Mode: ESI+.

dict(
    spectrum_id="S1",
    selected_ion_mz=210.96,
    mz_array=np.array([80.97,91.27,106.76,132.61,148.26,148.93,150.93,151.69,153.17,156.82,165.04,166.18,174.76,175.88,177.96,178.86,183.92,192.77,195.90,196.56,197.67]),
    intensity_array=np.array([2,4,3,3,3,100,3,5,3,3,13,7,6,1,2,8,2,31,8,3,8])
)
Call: Tentative composition C6H6Cl3N2+. This spectrum alone may not be enough to confirm it. tR 5.5 min.

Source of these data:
Instrument: LCQ Advantage
Preparation in this study: Culture extracts fractionated into seven fractions (A-G), each run in triplicate; LC-MS/MS on an LCQ Advantage ion trap.
This injection: run type: medium control; treatment: untreated
Data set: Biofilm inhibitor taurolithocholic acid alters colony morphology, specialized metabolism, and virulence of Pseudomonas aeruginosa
Keywords: Bile acids, biofilms, taurolithocholic acid
